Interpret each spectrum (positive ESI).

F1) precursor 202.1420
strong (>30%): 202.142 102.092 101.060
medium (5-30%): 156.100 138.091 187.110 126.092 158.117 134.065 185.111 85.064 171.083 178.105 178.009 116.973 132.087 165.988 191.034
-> Neutral losses: C2H6O to 156.100. Small ions: 126.092 C7H12NO+. Retention time: 2.0 min.

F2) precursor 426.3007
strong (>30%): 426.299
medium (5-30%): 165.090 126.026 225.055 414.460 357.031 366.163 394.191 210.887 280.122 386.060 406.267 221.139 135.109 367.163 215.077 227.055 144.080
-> Tentative composition C27H40NO3+. Retention time: 3.7 min.

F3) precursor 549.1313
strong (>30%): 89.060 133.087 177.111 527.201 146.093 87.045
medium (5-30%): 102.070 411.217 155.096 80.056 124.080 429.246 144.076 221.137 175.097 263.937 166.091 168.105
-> Small ions: 144.076 C5H10N3O2+, 133.087 C6H13O3+, 89.060 C4H9O2+. Retention time: 4.1 min.

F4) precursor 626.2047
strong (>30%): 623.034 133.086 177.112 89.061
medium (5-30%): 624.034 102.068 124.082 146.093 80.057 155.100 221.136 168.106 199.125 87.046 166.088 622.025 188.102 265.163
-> Small ions: 89.061 C4H9O2+. Retention time: 4.3 min.

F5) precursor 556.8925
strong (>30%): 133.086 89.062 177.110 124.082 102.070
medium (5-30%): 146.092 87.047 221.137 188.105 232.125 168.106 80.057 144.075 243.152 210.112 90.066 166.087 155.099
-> Not annotated. Retention time: 4.3 min.

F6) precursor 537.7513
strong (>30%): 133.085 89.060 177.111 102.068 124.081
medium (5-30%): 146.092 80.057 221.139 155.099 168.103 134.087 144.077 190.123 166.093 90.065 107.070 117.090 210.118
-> Small ions: 107.070 C4H11O3+, 89.060 C4H9O2+. Retention time: 4.3 min.

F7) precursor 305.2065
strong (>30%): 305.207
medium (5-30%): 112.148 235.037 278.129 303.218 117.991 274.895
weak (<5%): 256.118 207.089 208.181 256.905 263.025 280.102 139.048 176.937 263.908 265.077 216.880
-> Tentative composition C17H30NaO3+. Another ion of the same compound would help confirm this. Retention time: 4.9 min.

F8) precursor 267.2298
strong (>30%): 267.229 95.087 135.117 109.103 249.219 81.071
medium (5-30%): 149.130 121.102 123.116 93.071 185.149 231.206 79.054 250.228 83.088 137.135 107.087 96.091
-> Neutral losses: H2O to 249.219. Small ions: 135.117 C10H15+. Retention time: 5.0 min.

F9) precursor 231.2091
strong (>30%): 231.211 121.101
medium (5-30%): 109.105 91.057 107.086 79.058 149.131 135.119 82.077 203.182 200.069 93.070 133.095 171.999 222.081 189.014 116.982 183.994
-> Ion formula C17H27+; adduct and structure open. A better scan would help confirm this. Retention time: 5.5 min.

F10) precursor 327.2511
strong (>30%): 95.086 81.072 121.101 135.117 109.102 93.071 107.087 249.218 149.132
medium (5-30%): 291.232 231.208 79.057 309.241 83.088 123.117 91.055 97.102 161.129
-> Likely formula C19H34O4 ([M+H]+, ion C19H35O4+). Class: Fatty Acyls. Estimated probability 0.82. Retention time: 5.6 min.
Chance of each structure for C19H34O4 [M+H]+: Avocadyne Acetate, C#CCCCCCCCCCCCC(O)CC(O)COC(C)=O: 0.30; 1,2-dihydroxyheptadec-16-yn-4-yl acetate, C#CCCCCCCCCCCCC(CC(O)CO)OC(C)=O: 0.05; not listed: 0.65
Peaks: 91.055 C7H7+; 93.071 C7H9+; 95.086 C7H11+; 97.102 C7H13+; 107.087 C8H11+; 109.102 C8H13+; 121.101 C9H13+; 123.117 C9H15+; 135.117 C10H15+; 149.132 C11H17+; 291.232 C19H31O2+; 309.241 C19H33O3+

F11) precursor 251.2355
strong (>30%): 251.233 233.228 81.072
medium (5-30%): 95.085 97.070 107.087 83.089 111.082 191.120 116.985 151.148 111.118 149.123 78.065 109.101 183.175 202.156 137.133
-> Small ions: 151.148 C11H19+, 109.101 C8H13+. Retention time: 6.1 min.

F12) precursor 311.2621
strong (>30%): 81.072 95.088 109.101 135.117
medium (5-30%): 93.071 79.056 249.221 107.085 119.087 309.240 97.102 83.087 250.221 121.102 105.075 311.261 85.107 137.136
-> Small ions: 109.101 C8H13+, 97.102 C7H13+, 93.071 C7H9+, 83.087 C6H11+. Retention time: 6.2 min.

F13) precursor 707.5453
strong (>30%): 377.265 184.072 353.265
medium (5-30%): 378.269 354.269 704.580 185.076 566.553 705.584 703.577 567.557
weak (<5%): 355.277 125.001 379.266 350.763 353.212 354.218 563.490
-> Tentative composition C38H77NO8P+. The selected precursor is its M+1 isotope peak. Retention time: 6.7 min.

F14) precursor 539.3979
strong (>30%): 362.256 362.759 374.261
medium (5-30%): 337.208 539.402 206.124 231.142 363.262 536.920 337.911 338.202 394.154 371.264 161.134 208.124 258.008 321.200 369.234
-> Small ions: 161.134 C12H17+. Retention time: 6.8 min.

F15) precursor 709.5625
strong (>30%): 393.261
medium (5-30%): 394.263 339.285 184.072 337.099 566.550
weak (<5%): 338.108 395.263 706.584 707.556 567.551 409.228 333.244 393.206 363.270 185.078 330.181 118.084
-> Tentative composition C42H77O8+. Another ion of the same compound would help confirm this. Estimated probability 0.51. Retention time: 6.8 min.
Peaks: 393.261 C23H37O5+; 395.263 C19H39O8+

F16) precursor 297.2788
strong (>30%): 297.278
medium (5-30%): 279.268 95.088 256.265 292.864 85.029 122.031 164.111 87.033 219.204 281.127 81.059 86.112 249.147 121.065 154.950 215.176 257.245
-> Ion formula C19H37O2+; adduct and structure open. Retention time: 6.9 min.

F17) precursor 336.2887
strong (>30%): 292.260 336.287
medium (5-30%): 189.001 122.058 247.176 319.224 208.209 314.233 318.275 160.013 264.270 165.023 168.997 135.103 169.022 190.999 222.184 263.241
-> Tentative composition C21H38NO2+. A better scan would help confirm this. Much of the strong signal is not assigned to this ion. Retention time: 7.1 min.

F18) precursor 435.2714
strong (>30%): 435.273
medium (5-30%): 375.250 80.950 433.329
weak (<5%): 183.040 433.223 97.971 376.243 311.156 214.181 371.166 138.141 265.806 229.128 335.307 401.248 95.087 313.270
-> Tentative composition C23H40NaO6+. Retention time: 7.4 min.

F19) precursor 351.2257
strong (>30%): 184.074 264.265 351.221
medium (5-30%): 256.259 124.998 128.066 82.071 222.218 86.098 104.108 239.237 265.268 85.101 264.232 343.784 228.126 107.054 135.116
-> Small ions: 104.108 C5H14NO+, 85.101 C6H13+. Retention time: 7.5 min.

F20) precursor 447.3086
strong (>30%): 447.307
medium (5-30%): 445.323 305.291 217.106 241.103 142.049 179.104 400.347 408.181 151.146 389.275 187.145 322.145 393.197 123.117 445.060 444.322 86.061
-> Small ions: 123.117 C9H15+, 86.061 C4H8NO+. Retention time: 7.5 min.

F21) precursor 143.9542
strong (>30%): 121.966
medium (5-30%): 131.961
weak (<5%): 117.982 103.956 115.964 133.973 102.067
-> Reads as inorganic or metal-containing ion. Estimated probability 0.80. Retention time: 9.1 min.

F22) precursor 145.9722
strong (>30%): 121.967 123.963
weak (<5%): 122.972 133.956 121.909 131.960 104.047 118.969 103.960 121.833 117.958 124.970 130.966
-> Reads as inorganic or metal-containing ion. Estimated probability 0.80. Retention time: 10.1 min.

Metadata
Sample origin: Homo sapiens
Mass spectrometer: impact
Sample: material: feces; method: C18 reverse phase, ESI positive, Maxis Impact HD; clinical group: healthy; extract: ethanol-water (9:1); time: day 18
Title: Malawi Legume Study
